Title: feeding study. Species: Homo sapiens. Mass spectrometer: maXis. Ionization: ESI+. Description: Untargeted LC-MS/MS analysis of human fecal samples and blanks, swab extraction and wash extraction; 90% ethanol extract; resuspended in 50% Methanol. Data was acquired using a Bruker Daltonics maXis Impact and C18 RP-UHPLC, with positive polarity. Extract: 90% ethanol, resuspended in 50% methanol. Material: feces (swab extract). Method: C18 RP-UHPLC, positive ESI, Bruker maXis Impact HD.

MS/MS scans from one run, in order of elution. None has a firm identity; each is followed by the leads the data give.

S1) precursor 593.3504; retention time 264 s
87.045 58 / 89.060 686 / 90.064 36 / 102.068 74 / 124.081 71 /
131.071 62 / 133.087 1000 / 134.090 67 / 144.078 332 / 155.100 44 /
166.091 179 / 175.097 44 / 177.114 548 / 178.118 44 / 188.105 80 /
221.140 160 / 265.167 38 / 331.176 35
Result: Low-mass fragments fit 89.060 C4H9O2+, 87.045 C4H7O2+. Possible markers: 89.060 (polyethylene glycol unit).

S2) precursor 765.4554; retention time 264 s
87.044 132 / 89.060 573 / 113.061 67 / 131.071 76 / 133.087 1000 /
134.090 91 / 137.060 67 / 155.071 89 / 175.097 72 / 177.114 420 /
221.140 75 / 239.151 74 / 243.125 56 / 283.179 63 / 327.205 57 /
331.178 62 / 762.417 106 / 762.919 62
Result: Low-mass fragments fit 113.061 C6H9O2+, 89.060 C4H9O2+, 87.044 C4H7O2+. Possible markers: 89.060 (polyethylene glycol unit).

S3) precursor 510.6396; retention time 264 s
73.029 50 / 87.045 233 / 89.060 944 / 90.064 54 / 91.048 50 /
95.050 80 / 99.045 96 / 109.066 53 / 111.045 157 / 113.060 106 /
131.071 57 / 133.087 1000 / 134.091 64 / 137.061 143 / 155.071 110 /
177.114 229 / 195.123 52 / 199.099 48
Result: Low-mass fragments fit 99.045 C5H7O2+, 89.060 C4H9O2+, 87.045 C4H7O2+. Possible markers: 89.060 (polyethylene glycol unit).

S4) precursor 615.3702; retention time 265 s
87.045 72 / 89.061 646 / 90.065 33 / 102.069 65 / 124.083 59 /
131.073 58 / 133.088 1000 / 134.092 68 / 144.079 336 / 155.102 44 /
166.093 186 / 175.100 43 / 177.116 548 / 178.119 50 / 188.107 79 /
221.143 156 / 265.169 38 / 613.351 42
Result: Low-mass fragments fit 89.061 C4H9O2+, 87.045 C4H7O2+. Possible markers: 89.061 (polyethylene glycol unit).

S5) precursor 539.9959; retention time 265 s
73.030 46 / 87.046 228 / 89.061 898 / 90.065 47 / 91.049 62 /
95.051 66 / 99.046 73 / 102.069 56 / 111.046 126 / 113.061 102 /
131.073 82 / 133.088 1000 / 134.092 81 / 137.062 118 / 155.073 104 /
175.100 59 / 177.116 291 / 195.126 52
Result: Low-mass fragments fit 89.061 C4H9O2+, 87.046 C4H7O2+. Possible markers: 89.061 (polyethylene glycol unit).

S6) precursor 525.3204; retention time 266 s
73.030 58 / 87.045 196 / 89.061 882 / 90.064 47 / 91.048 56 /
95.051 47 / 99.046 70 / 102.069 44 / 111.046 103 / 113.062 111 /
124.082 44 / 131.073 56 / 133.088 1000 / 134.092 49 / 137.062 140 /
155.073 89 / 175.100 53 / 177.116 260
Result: Low-mass fragments fit 89.061 C4H9O2+, 87.045 C4H7O2+, 73.030 C3H5O2+. Possible markers: 89.061 (polyethylene glycol unit).

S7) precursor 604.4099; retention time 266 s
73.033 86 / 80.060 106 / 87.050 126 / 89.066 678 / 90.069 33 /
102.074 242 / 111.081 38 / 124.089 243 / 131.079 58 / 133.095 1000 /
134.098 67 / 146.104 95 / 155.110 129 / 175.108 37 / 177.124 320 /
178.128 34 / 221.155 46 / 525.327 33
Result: Low-mass fragments fit 133.095 C5H13N2O2+, 131.079 C5H11N2O2+.

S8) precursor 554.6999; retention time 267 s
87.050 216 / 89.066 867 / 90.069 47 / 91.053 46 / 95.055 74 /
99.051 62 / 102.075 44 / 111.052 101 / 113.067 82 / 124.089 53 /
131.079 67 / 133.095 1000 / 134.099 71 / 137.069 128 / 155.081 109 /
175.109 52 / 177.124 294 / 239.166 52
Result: Low-mass fragments fit 133.095 C5H13N2O2+, 131.079 C5H11N2O2+.

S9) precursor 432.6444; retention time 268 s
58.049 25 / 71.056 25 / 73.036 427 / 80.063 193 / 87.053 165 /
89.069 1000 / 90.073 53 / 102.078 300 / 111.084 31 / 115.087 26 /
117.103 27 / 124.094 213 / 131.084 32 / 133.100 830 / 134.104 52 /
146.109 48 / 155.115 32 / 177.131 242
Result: Low-mass fragments fit 89.069 C3H9N2O+, 87.053 C3H7N2O+.

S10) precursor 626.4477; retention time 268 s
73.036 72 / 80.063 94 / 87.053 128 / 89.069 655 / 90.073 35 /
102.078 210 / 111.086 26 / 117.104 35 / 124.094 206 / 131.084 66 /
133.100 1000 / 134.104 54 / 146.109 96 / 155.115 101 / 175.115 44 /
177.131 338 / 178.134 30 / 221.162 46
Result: Low-mass fragments fit 89.069 C3H9N2O+, 87.053 C3H7N2O+.

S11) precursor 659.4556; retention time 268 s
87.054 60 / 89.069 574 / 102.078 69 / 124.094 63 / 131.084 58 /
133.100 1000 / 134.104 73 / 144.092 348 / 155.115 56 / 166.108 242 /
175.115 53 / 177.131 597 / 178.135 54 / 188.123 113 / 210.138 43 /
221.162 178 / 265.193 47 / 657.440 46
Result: Low-mass fragments fit 89.069 C3H9N2O+, 87.054 C3H7N2O+.

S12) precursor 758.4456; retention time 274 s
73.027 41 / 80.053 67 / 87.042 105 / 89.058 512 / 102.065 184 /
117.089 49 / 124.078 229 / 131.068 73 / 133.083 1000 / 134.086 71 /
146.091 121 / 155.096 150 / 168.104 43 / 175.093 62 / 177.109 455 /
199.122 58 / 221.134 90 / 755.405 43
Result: Low-mass fragments fit 89.058 C4H9O2+, 87.042 C4H7O2+. Possible markers: 89.058 (polyethylene glycol unit).

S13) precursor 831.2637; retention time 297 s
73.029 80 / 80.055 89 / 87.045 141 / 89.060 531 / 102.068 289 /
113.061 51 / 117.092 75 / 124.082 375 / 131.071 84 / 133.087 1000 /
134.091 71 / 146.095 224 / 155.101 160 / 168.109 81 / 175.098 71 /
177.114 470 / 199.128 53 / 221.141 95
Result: Low-mass fragments fit 113.061 C6H9O2+, 89.060 C4H9O2+, 87.045 C4H7O2+, 73.029 C3H5O2+. Possible markers: 89.060 (polyethylene glycol unit).

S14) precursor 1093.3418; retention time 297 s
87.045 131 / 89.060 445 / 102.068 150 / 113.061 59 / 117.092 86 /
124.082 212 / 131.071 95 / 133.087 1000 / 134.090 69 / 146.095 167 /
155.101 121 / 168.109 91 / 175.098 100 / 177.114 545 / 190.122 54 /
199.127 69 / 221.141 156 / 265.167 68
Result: Low-mass fragments fit 89.060 C4H9O2+, 87.045 C4H7O2+. Possible markers: 89.060 (polyethylene glycol unit).

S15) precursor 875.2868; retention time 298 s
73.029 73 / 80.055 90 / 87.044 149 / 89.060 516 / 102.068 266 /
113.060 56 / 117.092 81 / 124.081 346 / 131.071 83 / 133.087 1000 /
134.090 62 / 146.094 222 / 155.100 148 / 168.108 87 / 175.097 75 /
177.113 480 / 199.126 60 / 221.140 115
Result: Low-mass fragments fit 89.060 C4H9O2+, 87.044 C4H7O2+, 73.029 C3H5O2+. Possible markers: 89.060 (polyethylene glycol unit).

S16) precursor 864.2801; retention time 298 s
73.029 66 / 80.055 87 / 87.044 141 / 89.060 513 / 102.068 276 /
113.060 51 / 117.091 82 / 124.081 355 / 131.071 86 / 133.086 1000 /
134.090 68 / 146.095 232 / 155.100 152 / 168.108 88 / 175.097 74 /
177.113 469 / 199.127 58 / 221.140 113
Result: Low-mass fragments fit 89.060 C4H9O2+, 87.044 C4H7O2+, 73.029 C3H5O2+. Possible markers: 89.060 (polyethylene glycol unit).

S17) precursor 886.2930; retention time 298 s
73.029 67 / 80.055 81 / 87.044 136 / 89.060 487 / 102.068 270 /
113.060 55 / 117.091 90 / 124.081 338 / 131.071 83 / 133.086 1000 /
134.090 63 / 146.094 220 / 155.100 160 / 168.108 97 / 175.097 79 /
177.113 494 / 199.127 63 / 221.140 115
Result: Low-mass fragments fit 89.060 C4H9O2+, 87.044 C4H7O2+, 73.029 C3H5O2+. Possible markers: 89.060 (polyethylene glycol unit).

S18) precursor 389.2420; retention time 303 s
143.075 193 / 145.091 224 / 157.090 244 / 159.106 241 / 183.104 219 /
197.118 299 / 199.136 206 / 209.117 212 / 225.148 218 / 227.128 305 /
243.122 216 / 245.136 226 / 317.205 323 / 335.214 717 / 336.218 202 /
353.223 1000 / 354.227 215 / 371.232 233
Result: Precursor loses H2O to 371.232, 2 H2O to 353.223. Ranked ion formulas (unconfirmed): C19H37N2O4S+ (score 0.19, explains 96%).

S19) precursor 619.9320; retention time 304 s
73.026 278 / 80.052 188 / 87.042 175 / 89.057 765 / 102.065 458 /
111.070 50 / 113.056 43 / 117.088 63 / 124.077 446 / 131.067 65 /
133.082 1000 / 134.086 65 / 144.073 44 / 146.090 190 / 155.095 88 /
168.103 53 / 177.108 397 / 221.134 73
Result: Low-mass fragments fit 87.042 C4H7O2+, 73.026 C3H5O2+.

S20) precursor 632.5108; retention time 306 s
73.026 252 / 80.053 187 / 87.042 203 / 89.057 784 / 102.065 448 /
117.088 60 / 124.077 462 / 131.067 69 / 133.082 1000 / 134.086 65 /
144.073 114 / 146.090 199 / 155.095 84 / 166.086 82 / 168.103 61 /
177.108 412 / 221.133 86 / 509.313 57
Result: Low-mass fragments fit 146.090 C5H12N3O2+, 89.057 C4H9O2+, 73.026 C3H5O2+. Possible markers: 89.057 (polyethylene glycol unit).

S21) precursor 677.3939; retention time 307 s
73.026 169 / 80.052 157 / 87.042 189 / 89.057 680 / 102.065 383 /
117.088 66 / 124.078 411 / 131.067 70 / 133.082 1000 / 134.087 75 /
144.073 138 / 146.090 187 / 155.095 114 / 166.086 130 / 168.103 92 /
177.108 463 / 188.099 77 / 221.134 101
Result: Low-mass fragments fit 146.090 C5H12N3O2+, 87.042 C4H7O2+, 73.026 C3H5O2+.

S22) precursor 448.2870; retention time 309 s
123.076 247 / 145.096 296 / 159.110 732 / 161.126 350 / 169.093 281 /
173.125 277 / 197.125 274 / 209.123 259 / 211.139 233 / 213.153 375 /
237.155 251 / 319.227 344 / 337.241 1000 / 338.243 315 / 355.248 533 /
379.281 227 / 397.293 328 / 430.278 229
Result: Precursor loses H2O to 430.278.

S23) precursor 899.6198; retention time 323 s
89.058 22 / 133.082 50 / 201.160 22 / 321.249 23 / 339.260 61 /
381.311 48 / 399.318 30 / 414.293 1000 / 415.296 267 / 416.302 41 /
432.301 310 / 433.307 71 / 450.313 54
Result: Tentative composition C52H87N2O10+. Another ion of the same compound would help confirm this.
Assigned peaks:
450.313 = C33H40N+
339.260 = C19H35N2O3+

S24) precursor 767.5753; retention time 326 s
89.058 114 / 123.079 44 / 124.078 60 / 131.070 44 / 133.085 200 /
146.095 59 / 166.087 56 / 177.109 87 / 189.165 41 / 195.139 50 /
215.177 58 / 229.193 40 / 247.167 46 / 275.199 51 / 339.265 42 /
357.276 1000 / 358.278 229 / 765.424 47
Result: Tentative composition C48H79O7+. Another ion of the same compound would help confirm this.
Assigned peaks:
357.276 = C24H37O2+
339.265 = C24H35O+
275.199 = C18H27O2+
247.167 = C16H23O2+
215.177 = C16H23+
195.139 = C12H19O2+
189.165 = C14H21+
131.070 = C6H11O3+

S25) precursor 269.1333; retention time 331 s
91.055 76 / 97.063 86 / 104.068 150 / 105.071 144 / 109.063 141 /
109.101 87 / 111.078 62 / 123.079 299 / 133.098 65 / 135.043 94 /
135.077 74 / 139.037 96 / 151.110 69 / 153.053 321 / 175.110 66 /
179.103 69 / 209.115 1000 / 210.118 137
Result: Precursor loses C2H4O2 to 209.115. Low-mass fragments fit 104.068 C4H10NO2+.
